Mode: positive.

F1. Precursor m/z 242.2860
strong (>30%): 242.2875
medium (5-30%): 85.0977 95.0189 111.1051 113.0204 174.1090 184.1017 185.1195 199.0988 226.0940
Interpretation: Ion formula probably C16H36N+. A better scan would help confirm this. Elutes at 8.1 min.

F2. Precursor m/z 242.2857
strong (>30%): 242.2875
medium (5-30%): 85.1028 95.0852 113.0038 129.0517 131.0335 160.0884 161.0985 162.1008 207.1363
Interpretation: Composition C16H36N+; not identified further. A better scan would help confirm this. Elutes at 8.2 min.

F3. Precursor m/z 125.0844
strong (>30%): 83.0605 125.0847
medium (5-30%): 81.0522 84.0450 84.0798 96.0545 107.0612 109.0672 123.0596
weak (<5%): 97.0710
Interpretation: By mass alone: 84.0798 C5H10N+, 84.0450 C4H6NO+. Elutes at 8.2 min.

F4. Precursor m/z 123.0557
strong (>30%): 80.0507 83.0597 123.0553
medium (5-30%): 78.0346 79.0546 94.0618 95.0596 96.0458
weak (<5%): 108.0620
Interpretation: Likely Nicotinamide, NC(=O)c1cccnc1 (C6H6N2O, [M+H]+). Likely class: Pyridines and derivatives. (p = 0.89). Elutes at 8.2 min.
Structure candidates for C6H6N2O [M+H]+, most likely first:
  Nicotinamide, NC(=O)c1cccnc1 89%
  none of these 11%

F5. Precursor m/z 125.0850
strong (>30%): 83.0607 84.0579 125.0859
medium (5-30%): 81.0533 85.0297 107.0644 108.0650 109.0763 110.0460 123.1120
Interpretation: Not annotated. Elutes at 8.2 min.

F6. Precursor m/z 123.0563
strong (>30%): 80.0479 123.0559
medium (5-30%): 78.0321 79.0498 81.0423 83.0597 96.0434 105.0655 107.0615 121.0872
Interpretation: Likely Nicotinamide, NC(=O)c1cccnc1 (C6H6N2O, [M+H]+). Likely class: Pyridines and derivatives. (p = 0.84). Elutes at 8.2 min.
Structure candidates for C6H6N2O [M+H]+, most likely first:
  Nicotinamide, NC(=O)c1cccnc1 84%
  Isonicotinamide, NC(=O)c1ccncc1 6%
  none of these 10%

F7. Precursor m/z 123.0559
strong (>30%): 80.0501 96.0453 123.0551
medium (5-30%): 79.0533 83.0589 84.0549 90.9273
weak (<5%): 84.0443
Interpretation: Likely Nicotinamide, NC(=O)c1cccnc1 (C6H6N2O, [M+H]+). Likely class: Pyridines and derivatives. (p = 0.83). Elutes at 8.2 min.
Structure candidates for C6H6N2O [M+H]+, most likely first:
  Nicotinamide, NC(=O)c1cccnc1 83%
  none of these 17%

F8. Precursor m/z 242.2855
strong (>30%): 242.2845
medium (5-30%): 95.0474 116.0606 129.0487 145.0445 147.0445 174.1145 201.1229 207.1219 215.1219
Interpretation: Ion formula probably C16H36N+. A better scan would help confirm this. Elutes at 8.3 min.

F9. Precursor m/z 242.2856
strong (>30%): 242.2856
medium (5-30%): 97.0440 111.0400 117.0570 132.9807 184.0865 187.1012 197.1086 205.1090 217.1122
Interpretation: Ion formula probably C16H36N+. A better scan would help confirm this. Elutes at 8.3 min.

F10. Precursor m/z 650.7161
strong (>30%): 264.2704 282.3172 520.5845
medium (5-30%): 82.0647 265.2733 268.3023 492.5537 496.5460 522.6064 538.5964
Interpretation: Ion formula probably C44H92NO+. Elutes at 8.3 min.

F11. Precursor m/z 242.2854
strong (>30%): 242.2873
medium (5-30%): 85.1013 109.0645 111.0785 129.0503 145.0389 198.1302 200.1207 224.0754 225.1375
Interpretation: Ion formula probably C16H36N+. A better scan would help confirm this. Elutes at 8.3 min.

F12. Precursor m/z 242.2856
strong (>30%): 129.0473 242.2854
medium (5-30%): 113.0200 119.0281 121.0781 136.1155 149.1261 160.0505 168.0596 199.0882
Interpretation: Composition C16H36N+; not identified further. A better scan would help confirm this. Some main peaks are unassigned, so the spectrum may be mixed. Elutes at 8.4 min.

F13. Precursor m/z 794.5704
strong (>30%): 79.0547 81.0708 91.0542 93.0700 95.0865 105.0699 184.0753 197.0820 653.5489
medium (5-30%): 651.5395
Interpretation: Ion formula probably C45H81NO8P+. Likely class: Glycerophospholipids. (p = 0.88). Elutes at 8.4 min.

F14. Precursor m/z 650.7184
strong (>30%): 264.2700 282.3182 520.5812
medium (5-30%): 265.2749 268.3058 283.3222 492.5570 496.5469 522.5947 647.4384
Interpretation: Ion formula probably C44H92NO+. (p = 0.61). Elutes at 8.4 min.
Structure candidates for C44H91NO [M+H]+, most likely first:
  N-(2-ethylhexoxy)-N-octadecyloctadecan-1-amine, CCCCCCCCCCCCCCCCCCN(CCCCCCCCCCCCCCCCCC)OCC(CC)CCCC 14%
  none of these 86%

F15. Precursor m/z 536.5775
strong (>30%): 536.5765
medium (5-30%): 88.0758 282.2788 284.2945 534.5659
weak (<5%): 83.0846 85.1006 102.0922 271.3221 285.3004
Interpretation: Ion C36H74NO+, likely [M+H]+ of C36H73NO; structure open. Likely class: Fatty Acyls. (p = 0.75). Elutes at 8.4 min.
Structure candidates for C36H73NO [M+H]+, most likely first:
  N-octadecyloctadecanamide, CCCCCCCCCCCCCCCCCCNC(=O)CCCCCCCCCCCCCCCCC 48%
  16-methyl-N-(16-methylheptadecyl)heptadecanamide, CC(C)CCCCCCCCCCCCCCCNC(=O)CCCCCCCCCCCCCCC(C)C 7%
  none of these 45%

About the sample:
Organism: Mus musculus
Acquired on: maXis
Study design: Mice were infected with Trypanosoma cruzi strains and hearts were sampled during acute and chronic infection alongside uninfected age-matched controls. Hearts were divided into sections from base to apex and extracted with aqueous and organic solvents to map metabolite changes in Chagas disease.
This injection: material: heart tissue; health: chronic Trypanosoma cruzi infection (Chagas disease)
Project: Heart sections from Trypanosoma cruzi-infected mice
